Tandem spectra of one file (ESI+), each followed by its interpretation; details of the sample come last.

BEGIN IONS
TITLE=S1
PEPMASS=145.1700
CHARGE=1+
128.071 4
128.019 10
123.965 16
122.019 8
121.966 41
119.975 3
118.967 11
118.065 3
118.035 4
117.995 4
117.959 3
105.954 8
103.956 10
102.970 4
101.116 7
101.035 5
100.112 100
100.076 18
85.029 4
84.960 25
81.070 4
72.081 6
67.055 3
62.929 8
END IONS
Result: C8H21N2+; most likely C8H20N2 as [M+H]+. No structure assigned. Some main peaks are unassigned, so the spectrum may be mixed. Retention time: 6 s.

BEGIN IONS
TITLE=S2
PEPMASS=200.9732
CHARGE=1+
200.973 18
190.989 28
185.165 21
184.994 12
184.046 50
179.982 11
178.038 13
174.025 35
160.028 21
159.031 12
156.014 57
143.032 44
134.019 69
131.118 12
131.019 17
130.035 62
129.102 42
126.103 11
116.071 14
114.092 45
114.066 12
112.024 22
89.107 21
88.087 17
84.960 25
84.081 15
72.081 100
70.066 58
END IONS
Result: Unknown. Retention time: 13 s.

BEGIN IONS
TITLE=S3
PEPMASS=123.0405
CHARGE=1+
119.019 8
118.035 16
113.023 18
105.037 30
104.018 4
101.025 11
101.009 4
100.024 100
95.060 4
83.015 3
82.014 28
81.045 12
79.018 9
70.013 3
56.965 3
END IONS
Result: Probably not a sample metabolite as such: magnesium adduct ion, MgC4H7N2O+. Retention time: 14 s.

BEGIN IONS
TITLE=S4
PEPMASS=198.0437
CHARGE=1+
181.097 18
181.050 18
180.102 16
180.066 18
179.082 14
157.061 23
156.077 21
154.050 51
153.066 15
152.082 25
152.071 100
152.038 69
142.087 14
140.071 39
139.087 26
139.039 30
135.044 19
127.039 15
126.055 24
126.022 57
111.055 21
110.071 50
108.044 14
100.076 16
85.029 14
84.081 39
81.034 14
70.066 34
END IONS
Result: Mass differences fit CH2O2 to 152.038. Fragments with one fitting formula: 111.055 C5H7N2O+, 110.071 C5H8N3+, 108.044 C6H6NO+, 100.076 C5H10NO+, 81.034 C5H5O+, 70.066 C4H8N+. Often a marker: 110.071 (histidine immonium), 70.066 (proline immonium); isomers are possible. Retention time: 19 s.

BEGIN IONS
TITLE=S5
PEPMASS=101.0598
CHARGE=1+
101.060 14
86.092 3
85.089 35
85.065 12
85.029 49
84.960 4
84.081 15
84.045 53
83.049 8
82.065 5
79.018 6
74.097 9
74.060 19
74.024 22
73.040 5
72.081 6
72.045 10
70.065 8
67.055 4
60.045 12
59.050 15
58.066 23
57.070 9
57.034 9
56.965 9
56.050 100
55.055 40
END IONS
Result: Mass differences fit C2H2O to 59.050, CH2O2 to 55.055. Fragments with one fitting formula: 85.065 C5H9O+, 85.029 C4H5O2+, 83.049 C5H7O+, 72.045 C3H6NO+, 60.045 C2H6NO+, 59.050 C3H7O+, 57.070 C4H9+, 57.034 C3H5O+, 56.050 C3H6N+, 55.055 C4H7+. Retention time: 19 s.

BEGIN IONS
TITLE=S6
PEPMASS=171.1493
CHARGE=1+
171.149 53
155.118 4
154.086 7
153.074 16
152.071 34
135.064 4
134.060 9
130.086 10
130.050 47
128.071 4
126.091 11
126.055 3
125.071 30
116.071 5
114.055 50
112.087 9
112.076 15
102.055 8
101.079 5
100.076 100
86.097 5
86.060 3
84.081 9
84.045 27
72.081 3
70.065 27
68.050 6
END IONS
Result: C9H19N2O+; most likely C9H18N2O as [M+H]+. No structure assigned. This scan alone may not settle the call. Retention time: 19 s.
Peak assignments: 171.149 precursor; 126.091 C7H12NO+ loss of C2H7N; 112.076 C6H10NO+ loss of C3H9N; 100.076 C5H10NO+ loss of C4H9N; 86.097 C5H12N+ loss of C4H7NO; 84.081 C5H10N+ loss of C4H9NO; 84.045 C4H6NO+ loss of C5H13N; 70.065 C4H8N+; 68.050 C4H6N+

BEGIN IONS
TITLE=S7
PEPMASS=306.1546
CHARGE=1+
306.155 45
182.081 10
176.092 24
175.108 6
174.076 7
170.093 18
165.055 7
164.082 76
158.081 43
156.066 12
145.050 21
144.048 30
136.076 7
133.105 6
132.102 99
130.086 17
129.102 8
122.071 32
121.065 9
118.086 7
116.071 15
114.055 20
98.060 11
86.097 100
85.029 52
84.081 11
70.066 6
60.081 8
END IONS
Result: Tentative composition C13H24NO7+. This spectrum alone may not be enough to confirm it. Retention time: 20 s.
Peak assignments: 306.155 precursor; 176.092 C7H14NO4+; 174.076 C7H12NO4+; 165.055 C9H9O3+; 158.081 C7H12NO3+; 156.066 C7H10NO3+; 145.050 C6H9O4+; 136.076 C8H10NO+; 132.102 C6H14NO2+; 130.086 C6H12NO2+; 121.065 C8H9O+; 118.086 C5H12NO2+; 116.071 C5H10NO2+; 114.055 C5H8NO2+; 98.060 C5H8NO+; 86.097 C5H12N+; 85.029 C4H5O2+; 84.081 C5H10N+; 70.066 C4H8N+; 60.081 C3H10N+

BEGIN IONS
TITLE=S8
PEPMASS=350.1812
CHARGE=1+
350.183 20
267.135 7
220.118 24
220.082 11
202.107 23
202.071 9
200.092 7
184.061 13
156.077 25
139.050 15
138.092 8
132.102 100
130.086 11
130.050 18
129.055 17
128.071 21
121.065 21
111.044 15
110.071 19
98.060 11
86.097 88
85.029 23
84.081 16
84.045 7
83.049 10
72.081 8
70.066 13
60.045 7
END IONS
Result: Candidate ion formulas, none certain: C15H28NO8+, score 0.66. Assuming C15H28NO8+: fragments: 220.118 C9H18NO5+, 220.082 C8H14NO6+, 202.107 C9H16NO4+, 202.071 C8H12NO5+, 200.092 C9H14NO4+, 184.061 C8H10NO4+, 129.055 C6H9O3+, 121.065 C8H9O+, 111.044 C6H7O2+, 85.029 C4H5O2+, 83.049 C5H7O+. Retention time: 21 s.

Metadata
Species: Mus musculus
Mass spectrometer: Q Exactive
Method: C18 positive mode DDA Q Exactive
Material: feces
Study: Maternal Infant Mouse Antibiotics
MassIVE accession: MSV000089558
